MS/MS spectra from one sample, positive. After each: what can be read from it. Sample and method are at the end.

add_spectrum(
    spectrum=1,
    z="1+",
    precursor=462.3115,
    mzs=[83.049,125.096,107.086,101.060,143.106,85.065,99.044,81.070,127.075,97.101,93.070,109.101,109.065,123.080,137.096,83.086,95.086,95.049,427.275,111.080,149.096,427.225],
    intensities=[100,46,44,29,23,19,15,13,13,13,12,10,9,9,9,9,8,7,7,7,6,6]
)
Tentative formulas, best first: C29H40N3O2+, score 0.68. The first would be C29H39N3O2 as [M+H]+. If C29H40N3O2+: main product ions: 427.275 C29H35N2O+, 149.096 C10H13O+, 143.106 C8H15O2+, 137.096 C9H13O+, 127.075 C7H11O2+, 111.080 C7H11O+, 109.101 C8H13+, 109.065 C7H9O+, 107.086 C8H11+, 101.060 C5H9O2+, 99.044 C5H7O2+, 97.101 C7H13+, 95.086 C7H11+, 95.049 C6H7O+, 93.070 C7H9+, 85.065 C5H9O+, 83.086 C6H11+, 83.049 C5H7O+, 81.070 C6H9+. It comes off at 4.4 min.

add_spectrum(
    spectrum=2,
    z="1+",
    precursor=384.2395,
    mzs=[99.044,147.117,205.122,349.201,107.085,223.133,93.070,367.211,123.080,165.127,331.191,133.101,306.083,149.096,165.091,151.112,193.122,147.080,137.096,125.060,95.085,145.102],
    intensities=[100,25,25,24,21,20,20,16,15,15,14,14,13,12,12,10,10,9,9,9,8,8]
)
Neutral losses: H2O + NH3 to 349.201. Tentative formulas, best first: C20H34NO6+, score 0.52. The first would be C20H30O6 as [M+NH4]+. If C20H34NO6+: assigned ions: 367.211 C20H31O6+, 349.201 C20H29O5+, 331.191 C20H27O4+, 223.133 C13H19O3+, 205.122 C13H17O2+, 193.122 C12H17O2+, 165.127 C11H17O+, 165.091 C10H13O2+, 151.112 C10H15O+, 149.096 C10H13O+, 147.117 C11H15+, 147.080 C10H11O+, 145.102 C11H13+, 137.096 C9H13O+, 125.060 C7H9O2+, 107.085 C8H11+, 99.044 C5H7O2+, 95.085 C7H11+, 93.070 C7H9+. It comes off at 4.3 min.

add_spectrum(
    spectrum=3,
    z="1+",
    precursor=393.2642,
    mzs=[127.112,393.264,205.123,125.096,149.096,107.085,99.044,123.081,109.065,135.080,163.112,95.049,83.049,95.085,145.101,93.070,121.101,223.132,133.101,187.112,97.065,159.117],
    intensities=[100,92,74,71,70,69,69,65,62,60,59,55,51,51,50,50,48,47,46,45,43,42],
    annotation=["C8H15O+","precursor","C13H17O2+ (C10H20O3 lost)","","C10H13O+","C8H11+","C5H7O2+","","C7H9O+","","C11H15O+","C6H7O+","C5H7O+","C7H11+","C11H13+","C7H9+","","C13H19O3+ (C10H18O2 lost)","","C13H15O+","C6H9O+","C12H15+"]
)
Ion formula probably C23H37O5+. A better scan would help confirm this. Confidence 0.76. It comes off at 4.4 min.

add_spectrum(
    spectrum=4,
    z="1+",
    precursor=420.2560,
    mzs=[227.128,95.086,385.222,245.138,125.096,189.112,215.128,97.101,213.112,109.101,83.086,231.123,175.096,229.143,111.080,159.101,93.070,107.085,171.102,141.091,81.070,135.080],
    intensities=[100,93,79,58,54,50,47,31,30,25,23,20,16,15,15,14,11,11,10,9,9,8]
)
By mass alone: 171.102 C9H15O3+, 159.101 C8H15O3+, 141.091 C8H13O2+, 111.080 C7H11O+, 109.101 C8H13+, 107.085 C8H11+, 97.101 C7H13+, 95.086 C7H11+, 93.070 C7H9+, 83.086 C6H11+, 81.070 C6H9+. It comes off at 4.4 min.

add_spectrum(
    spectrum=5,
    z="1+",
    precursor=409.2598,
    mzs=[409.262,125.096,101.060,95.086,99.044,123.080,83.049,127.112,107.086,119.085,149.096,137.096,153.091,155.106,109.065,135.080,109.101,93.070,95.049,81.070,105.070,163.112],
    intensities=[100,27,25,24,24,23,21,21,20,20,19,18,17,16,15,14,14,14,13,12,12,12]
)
Tentative formulas, best first: C23H37O6+, score 0.60; C24H33N4O2+, score 0.39. If C23H37O6+: fragments: 163.112 C11H15O+, 155.106 C9H15O2+, 153.091 C9H13O2+, 149.096 C10H13O+, 137.096 C9H13O+, 127.112 C8H15O+, 119.085 C9H11+, 109.101 C8H13+, 109.065 C7H9O+, 107.086 C8H11+, 105.070 C8H9+, 101.060 C5H9O2+, 99.044 C5H7O2+, 95.086 C7H11+, 95.049 C6H7O+, 93.070 C7H9+, 83.049 C5H7O+, 81.070 C6H9+. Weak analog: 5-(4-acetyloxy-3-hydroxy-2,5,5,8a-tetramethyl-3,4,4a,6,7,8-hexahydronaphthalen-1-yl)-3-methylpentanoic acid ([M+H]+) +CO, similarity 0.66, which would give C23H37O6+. It comes off at 4.4 min.

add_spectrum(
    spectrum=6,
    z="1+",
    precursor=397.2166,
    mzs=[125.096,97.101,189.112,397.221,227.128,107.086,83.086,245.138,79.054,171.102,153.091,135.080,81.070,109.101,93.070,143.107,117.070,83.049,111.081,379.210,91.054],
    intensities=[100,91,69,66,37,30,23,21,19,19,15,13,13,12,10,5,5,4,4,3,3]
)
By mass alone: 171.102 C9H15O3+, 109.101 C8H13+, 107.086 C8H11+, 97.101 C7H13+, 93.070 C7H9+, 83.086 C6H11+, 81.070 C6H9+, 79.054 C6H7+. Tentative formulas, best first: C18H38O5PS+, score 0.48. It comes off at 4.3 min.

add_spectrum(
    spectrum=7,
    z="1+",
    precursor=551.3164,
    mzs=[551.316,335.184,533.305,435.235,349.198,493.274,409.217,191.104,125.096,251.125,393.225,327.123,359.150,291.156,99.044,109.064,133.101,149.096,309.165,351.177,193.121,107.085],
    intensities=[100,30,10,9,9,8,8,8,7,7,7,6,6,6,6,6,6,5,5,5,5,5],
    annotation=["precursor","","","C22H36NaO7+ (C6H12O2 lost)","C18H30NaO5+","","","C10H16NaO2+","","C12H20NaO4+","C20H34NaO6+ (C8H14O3 lost)","","","C15H24NaO4+","C5H7O2+","C7H9O+","","C10H13O+","","C17H28NaO6+","C10H18NaO2+","C8H11+"]
)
Ion formula probably C28H48NaO9+. A better scan would help confirm this. Confidence 0.66. It comes off at 4.4 min.

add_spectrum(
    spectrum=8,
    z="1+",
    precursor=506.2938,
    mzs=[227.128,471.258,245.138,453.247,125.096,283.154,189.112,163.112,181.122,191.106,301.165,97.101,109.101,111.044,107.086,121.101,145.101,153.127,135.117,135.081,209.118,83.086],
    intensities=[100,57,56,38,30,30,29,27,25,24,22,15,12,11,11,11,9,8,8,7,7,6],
    annotation=["C12H19O4+","C24H39O9+ (H2O + NH3 lost)","C12H21O5+","C24H37O8+ (2 H2O + NH3 lost)","","C15H23O5+","C9H17O4+","C11H15O+","C11H17O2+","C12H15O2+","C15H25O6+","C7H13+","C8H13+","C6H7O2+","C8H11+","","C11H13+","C10H17O+","C10H15+","","C12H17O3+","C6H11+"]
)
Ion formula probably C24H44NO10+. Confidence 0.88. It comes off at 4.4 min.

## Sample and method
Source given for the study: Homo sapiens
Acquired on: Q Exactive
Study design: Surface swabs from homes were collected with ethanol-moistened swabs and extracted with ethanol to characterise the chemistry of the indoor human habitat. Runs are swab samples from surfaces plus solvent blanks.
Extract: ethanol
Setting: house
Material: surface swab
Title: Homechem LCMS data
Repository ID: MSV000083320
